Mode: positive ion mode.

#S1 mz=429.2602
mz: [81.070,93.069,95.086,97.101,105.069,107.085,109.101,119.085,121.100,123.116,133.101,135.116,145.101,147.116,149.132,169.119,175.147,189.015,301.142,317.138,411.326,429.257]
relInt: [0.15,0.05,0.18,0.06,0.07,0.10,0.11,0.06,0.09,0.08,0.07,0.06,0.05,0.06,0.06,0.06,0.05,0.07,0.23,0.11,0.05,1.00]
Small ions: 123.116 C9H15+, 109.101 C8H13+, 107.085 C8H11+, 95.086 C7H11+, 81.070 C6H9+. No formula scored well. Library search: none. Observed at 7.3 min.

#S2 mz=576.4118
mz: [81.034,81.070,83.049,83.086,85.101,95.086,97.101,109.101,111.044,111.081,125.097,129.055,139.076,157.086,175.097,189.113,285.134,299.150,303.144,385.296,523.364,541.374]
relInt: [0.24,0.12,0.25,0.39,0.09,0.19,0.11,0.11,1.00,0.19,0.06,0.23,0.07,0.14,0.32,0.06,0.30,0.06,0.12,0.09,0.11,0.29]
Losses from the precursor: H2O + NH3 to 541.374. Fragments: 285.134 C14H21O6+, 175.097 C8H15O4+, 111.044 C6H7O2+, 83.086 C6H11+. Tentatively CCCCCCCCCCCCCCCCCC(=O)OC(CO)C1OCC(O)C1OC(=O)CCCCC(=O)O or a related isomer (C30H54O9, [M+NH4]+). (p = 0.50). Observed at 7.2 min.

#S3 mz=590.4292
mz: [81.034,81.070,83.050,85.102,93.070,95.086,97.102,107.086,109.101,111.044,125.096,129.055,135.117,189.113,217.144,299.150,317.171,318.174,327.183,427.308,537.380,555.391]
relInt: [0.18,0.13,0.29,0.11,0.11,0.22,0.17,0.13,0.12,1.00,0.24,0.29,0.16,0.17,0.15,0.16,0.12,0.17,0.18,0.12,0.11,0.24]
Losses from the precursor: H2O + NH3 to 555.391. Small ions: 129.055 C6H9O3+, 111.044 C6H7O2+, 95.086 C7H11+, 83.050 C5H7O+, 81.034 C5H5O+. No formula scored well. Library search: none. Observed at 7.2 min.

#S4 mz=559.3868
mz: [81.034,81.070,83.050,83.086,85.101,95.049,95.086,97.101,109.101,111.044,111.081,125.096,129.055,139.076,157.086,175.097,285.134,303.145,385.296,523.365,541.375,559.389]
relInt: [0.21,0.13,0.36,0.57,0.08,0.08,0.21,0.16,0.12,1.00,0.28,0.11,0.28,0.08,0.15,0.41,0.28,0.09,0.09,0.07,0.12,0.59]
Losses from the precursor: H2O to 541.375. Small ions: 129.055 C6H9O3+, 111.081 C7H11O+, 111.044 C6H7O2+, 83.086 C6H11+, 83.050 C5H7O+. Tentative formulas, best first: C30H55O9+ (score 0.75, explains 100%); C31H51N4O5+ (score 0.23, explains 100%). Top candidate: [M+H]+ of C30H54O9. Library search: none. Observed at 7.2 min.

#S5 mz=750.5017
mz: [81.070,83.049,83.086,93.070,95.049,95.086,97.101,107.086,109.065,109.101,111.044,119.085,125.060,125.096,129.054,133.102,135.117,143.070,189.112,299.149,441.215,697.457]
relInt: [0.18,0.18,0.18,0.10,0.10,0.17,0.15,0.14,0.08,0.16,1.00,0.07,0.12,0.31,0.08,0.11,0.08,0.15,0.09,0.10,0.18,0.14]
Tentative formulas, best first: C38H72NO13+ (score 0.52, explains 95%). Under C38H72NO13+: assigned ions: 111.044 C6H7O2+, 83.086 C6H11+. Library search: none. Observed at 7.1 min.

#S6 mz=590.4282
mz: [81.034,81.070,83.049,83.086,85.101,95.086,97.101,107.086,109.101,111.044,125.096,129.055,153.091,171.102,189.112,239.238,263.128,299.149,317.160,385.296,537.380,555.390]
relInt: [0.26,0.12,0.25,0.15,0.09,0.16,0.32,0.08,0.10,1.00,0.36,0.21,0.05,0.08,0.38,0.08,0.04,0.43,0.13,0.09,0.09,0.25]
Losses from the precursor: H2O + NH3 to 555.390. Assigned ions: 299.149 C15H23O6+, 189.112 C9H17O4+, 111.044 C6H7O2+. C31H60NO9+; most likely C31H56O9 as [M+NH4]+. No structure assigned. (p = 0.82). Observed at 7.3 min.

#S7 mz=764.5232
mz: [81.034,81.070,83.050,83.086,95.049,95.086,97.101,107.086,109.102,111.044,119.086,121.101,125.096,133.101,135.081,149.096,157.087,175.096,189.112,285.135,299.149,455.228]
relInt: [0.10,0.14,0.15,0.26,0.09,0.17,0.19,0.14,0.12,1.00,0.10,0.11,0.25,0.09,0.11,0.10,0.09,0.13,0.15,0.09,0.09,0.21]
Small ions: 111.044 C6H7O2+, 97.101 C7H13+, 95.086 C7H11+, 83.086 C6H11+, 83.050 C5H7O+. No formula scored well. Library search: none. Observed at 7.3 min.

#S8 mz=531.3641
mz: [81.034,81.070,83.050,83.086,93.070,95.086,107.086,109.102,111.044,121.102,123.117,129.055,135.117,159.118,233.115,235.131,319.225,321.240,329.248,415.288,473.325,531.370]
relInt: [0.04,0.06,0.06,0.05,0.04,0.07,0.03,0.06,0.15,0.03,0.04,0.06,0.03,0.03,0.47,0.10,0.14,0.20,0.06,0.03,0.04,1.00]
Ion formula probably C30H52NaO6+. A better scan would help confirm this. (p = 0.69). Observed at 7.1 min.

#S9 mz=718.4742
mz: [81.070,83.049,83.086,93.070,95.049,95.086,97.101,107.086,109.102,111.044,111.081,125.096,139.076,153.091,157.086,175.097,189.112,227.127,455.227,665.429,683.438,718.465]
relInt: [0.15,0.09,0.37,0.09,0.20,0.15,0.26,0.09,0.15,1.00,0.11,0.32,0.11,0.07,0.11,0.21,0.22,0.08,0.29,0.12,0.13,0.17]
Losses from the precursor: H2O + NH3 to 683.438. Peaks explained: 189.112 C9H17O4+, 111.044 C6H7O2+, 97.101 C7H13+, 83.086 C6H11+. C37H68NO12+; most likely C37H64O12 as [M+NH4]+. No structure assigned. (p = 0.77). Observed at 7.2 min.

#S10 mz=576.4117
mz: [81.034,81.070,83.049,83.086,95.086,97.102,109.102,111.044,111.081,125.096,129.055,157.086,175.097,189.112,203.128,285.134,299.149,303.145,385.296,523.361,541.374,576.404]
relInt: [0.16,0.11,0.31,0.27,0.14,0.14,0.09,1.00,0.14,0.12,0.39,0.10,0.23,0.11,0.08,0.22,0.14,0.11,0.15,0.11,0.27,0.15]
Losses from the precursor: H2O + NH3 to 541.374. Peaks explained: 129.055 C6H9O3+, 111.044 C6H7O2+, 83.086 C6H11+, 83.049 C5H7O+. Tentatively CCCCCCCCCCCCCCCCCC(=O)OC(CO)C1OCC(O)C1OC(=O)CCCCC(=O)O or a related isomer (C30H54O9, [M+NH4]+). (p = 0.50). Observed at 7.1 min.

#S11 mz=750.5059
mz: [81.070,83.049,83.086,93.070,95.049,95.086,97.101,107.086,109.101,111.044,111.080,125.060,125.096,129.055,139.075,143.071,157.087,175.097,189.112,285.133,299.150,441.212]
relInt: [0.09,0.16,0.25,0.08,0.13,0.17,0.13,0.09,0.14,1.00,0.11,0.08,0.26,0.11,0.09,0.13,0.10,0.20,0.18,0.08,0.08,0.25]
Small ions: 111.044 C6H7O2+, 109.101 C8H13+, 95.086 C7H11+, 83.086 C6H11+, 83.049 C5H7O+. No formula scored well. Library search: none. Observed at 7.1 min.

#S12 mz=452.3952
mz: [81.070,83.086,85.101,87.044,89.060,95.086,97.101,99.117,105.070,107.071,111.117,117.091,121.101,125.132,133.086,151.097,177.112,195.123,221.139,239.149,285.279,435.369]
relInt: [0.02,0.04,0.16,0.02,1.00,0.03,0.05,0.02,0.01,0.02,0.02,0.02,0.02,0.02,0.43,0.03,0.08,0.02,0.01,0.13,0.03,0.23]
Losses from the precursor: NH3 to 435.369. Peaks explained: 435.369 C24H51O6+, 239.149 C10H23O6+, 97.101 C7H13+, 85.101 C6H13+, 83.086 C6H11+. Tentatively CCCCCCCCCCCCCCOCCOCCOCCOCCOCCO or a related isomer (C24H50O6, [M+NH4]+). Class: Organooxygen compounds. (p = 0.54). Observed at 7.3 min.
Structure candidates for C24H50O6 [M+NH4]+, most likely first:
- CCCCCCCCCCCCCCOCCOCCOCCOCCOCCO (0.54)
- something else (0.46)

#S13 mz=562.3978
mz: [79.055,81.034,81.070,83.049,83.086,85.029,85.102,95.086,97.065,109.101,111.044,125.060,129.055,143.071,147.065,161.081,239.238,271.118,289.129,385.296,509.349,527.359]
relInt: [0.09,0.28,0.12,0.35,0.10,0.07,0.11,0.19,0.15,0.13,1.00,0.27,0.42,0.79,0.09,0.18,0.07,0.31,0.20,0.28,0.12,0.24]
Losses from the precursor: H2O + NH3 to 527.359. Assigned ions: 385.296 C22H41O5+, 271.118 C13H19O6+, 143.071 C7H11O3+, 129.055 C6H9O3+, 111.044 C6H7O2+, 83.049 C5H7O+. C29H56NO9+; most likely C29H52O9 as [M+NH4]+. No structure assigned. (p = 0.82). Observed at 7.1 min.

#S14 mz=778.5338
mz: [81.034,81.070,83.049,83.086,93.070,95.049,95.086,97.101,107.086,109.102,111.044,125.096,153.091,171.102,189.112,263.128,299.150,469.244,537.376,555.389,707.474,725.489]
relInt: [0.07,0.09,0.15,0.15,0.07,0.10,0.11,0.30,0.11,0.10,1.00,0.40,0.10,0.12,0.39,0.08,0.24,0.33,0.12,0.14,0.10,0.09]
Fragment formulas: 299.150 C15H23O6+, 189.112 C9H17O4+, 111.044 C6H7O2+, 97.101 C7H13+, 83.086 C6H11+, 83.049 C5H7O+. C40H76NO13+; most likely C40H72O13 as [M+NH4]+. No structure assigned. (p = 0.81). Observed at 7.3 min.

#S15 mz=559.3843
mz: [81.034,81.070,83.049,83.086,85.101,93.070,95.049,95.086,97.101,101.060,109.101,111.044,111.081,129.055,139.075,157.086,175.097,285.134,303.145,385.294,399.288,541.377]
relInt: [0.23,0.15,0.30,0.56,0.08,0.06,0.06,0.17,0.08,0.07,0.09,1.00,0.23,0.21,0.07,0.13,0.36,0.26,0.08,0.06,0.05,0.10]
Fragment formulas: 175.097 C8H15O4+, 111.044 C6H7O2+, 83.086 C6H11+, 83.049 C5H7O+. C30H55O9+; most likely C30H54O9 as [M+H]+. No structure assigned. (p = 0.79). Observed at 7.2 min.

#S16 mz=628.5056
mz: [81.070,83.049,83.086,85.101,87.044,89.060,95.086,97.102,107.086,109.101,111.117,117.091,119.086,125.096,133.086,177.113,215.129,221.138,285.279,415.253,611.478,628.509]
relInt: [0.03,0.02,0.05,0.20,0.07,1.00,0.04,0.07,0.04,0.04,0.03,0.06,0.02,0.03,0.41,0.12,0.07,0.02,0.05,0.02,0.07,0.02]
Small ions: 133.086 C6H13O3+, 97.102 C7H13+, 89.060 C4H9O2+, 87.044 C4H7O2+, 85.101 C6H13+. Commonly read as 133.086 (polyethylene glycol unit), 89.060 (polyethylene glycol unit), though other structures fit. No formula scored well. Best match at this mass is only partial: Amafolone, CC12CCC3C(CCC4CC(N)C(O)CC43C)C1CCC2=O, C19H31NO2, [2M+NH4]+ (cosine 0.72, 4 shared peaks). Observed at 7.2 min.

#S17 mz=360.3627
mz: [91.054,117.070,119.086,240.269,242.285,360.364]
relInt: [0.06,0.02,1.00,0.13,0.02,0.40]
Assigned ions: 240.269 C16H34N+, 119.086 C9H11+, 91.054 C7H7+. Tentatively (4-ethylphenyl)methyl-dimethyl-tetradecylazanium, CCCCCCCCCCCCCC[N+](C)(C)Cc1ccc(CC)cc1 or a related isomer (C25H46N, [M]+). (p = 0.62). Observed at 7.1 min.
Structure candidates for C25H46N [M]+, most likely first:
- (4-ethylphenyl)methyl-dimethyl-tetradecylazanium, CCCCCCCCCCCCCC[N+](C)(C)Cc1ccc(CC)cc1 (0.62)
- something else (0.38)

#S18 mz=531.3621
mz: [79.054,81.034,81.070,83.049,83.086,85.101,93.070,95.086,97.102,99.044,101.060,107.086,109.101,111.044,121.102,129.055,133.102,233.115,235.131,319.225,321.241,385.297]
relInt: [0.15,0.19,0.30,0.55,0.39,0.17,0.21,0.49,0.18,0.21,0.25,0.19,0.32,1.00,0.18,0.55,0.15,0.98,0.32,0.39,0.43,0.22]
Small ions: 129.055 C6H9O3+, 111.044 C6H7O2+, 95.086 C7H11+, 83.086 C6H11+, 83.049 C5H7O+. No formula scored well. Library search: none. Observed at 7.2 min.

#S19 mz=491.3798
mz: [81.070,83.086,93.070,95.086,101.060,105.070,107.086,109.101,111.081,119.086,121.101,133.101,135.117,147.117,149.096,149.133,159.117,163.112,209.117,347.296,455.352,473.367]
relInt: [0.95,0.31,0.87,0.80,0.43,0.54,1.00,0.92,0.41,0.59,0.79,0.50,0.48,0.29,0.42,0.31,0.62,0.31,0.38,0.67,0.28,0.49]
Small ions: 109.101 C8H13+, 107.086 C8H11+, 95.086 C7H11+, 93.070 C7H9+, 81.070 C6H9+. No formula scored well. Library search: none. Observed at 7.1 min.

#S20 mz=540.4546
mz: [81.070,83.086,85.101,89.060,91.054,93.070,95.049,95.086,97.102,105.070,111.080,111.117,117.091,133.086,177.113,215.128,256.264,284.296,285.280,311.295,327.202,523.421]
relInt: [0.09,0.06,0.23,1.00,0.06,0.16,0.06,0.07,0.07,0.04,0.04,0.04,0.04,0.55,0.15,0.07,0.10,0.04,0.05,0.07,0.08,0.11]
Small ions: 133.086 C6H13O3+, 93.070 C7H9+, 89.060 C4H9O2+, 85.101 C6H13+, 81.070 C6H9+. Commonly read as 133.086 (polyethylene glycol unit), 89.060 (polyethylene glycol unit), though other structures fit. No formula scored well. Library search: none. Observed at 7.3 min.

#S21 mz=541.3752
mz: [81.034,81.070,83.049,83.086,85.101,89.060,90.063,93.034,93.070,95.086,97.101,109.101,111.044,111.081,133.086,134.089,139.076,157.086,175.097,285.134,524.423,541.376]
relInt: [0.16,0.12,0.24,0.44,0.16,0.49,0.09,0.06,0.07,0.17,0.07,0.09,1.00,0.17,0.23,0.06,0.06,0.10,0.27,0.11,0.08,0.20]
Ion formula probably C30H53O8+. This ion alone may not settle the call. (p = 0.76). Observed at 7.2 min.

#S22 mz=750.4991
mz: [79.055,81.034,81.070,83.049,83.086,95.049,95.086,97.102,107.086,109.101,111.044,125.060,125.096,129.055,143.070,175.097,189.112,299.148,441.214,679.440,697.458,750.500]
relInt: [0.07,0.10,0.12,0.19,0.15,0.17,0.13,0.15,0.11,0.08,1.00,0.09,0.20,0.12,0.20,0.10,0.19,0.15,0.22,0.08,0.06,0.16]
Small ions: 111.044 C6H7O2+, 97.102 C7H13+, 95.049 C6H7O+, 83.086 C6H11+, 83.049 C5H7O+. No formula scored well. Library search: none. Observed at 7.1 min.

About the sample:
Source given for the study: Homo sapiens
MS platform: Q Exactive
Extract: ethanol
Setting: house
Material: surface swab
Title: Homechem LCMS data
Tags: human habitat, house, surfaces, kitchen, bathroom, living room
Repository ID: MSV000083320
